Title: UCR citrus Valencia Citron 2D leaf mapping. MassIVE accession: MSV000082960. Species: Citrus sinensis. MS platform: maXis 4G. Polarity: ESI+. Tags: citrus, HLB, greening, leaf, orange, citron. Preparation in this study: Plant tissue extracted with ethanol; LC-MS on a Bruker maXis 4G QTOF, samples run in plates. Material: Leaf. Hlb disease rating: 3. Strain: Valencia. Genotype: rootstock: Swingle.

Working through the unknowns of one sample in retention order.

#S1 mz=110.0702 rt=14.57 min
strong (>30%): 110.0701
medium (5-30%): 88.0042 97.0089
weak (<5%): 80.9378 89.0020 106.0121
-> The ion is C5H8N3+. This scan alone may not settle the call.

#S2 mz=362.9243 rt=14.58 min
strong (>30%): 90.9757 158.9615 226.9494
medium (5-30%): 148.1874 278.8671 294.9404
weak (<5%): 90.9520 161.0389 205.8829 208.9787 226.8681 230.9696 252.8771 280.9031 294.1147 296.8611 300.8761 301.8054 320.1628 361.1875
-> Likely inorganic or metal-containing ion. (p = 0.80)

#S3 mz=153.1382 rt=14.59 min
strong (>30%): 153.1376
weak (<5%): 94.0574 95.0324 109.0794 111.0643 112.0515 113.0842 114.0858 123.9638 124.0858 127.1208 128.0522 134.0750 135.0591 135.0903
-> Ion formula probably C9H17N2+. This scan alone may not settle the call.

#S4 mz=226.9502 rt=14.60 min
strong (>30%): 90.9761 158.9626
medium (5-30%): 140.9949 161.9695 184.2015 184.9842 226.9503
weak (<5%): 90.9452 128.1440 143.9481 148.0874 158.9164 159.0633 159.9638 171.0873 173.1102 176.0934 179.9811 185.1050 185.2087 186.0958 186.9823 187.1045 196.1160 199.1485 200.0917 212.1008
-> Probably not a sample metabolite as such: salt cluster ion, C3H3O6Na4+. This scan alone may not settle the call. (p = 0.95)

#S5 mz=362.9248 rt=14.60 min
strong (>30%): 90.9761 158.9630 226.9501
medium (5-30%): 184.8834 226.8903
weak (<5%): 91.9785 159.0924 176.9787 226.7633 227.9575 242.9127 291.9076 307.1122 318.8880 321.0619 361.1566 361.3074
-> Likely inorganic or metal-containing ion. (p = 0.80)

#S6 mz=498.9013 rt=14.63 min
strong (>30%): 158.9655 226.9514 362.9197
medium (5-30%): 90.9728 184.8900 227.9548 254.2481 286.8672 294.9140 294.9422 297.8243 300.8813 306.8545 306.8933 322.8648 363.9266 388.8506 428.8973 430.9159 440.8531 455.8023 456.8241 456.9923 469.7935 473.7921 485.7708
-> Likely inorganic or metal-containing ion. This scan alone may not settle the call. (p = 0.76)

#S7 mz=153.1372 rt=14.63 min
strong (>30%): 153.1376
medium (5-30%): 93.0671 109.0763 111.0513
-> Ion formula probably C9H17N2+. This scan alone may not settle the call.

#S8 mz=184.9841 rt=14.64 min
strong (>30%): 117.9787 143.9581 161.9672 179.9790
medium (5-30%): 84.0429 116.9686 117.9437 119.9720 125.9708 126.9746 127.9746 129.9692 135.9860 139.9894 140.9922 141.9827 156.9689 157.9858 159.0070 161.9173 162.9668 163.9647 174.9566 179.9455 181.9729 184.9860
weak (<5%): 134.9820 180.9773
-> Likely inorganic or metal-containing ion. (p = 0.80)

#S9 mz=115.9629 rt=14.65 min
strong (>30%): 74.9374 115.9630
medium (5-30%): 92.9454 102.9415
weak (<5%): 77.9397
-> Likely inorganic or metal-containing ion. This scan alone may not settle the call. (p = 0.78)

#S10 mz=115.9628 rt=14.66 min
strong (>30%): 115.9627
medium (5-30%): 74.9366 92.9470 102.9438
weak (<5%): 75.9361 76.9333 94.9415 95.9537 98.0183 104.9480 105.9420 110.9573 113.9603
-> Likely inorganic or metal-containing ion. This scan alone may not settle the call. (p = 0.75)

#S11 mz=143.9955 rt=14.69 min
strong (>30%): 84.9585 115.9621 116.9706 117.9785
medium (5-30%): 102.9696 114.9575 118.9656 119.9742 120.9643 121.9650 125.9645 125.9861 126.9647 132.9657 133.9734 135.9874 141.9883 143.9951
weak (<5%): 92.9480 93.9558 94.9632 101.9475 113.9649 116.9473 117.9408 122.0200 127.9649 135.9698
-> Likely inorganic or metal-containing ion. (p = 0.80)

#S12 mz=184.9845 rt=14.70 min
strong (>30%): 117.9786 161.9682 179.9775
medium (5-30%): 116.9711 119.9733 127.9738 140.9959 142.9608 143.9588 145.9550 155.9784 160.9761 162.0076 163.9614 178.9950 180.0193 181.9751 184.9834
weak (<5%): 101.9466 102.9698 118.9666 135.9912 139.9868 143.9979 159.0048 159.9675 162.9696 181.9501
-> Likely inorganic or metal-containing ion. (p = 0.80)

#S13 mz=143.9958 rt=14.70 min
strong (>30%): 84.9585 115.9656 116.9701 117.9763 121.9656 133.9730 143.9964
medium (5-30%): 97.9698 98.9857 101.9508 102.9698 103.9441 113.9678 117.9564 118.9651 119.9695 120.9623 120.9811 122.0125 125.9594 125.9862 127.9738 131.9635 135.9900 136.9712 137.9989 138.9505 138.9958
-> Likely inorganic or metal-containing ion. (p = 0.80)

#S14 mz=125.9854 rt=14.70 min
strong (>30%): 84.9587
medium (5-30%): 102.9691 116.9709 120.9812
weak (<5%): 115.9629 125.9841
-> Likely inorganic or metal-containing ion. (p = 0.80)

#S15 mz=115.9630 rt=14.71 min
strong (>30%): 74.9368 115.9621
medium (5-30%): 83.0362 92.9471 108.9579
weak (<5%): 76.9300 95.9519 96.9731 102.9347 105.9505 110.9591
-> Likely inorganic or metal-containing ion. (p = 0.80)
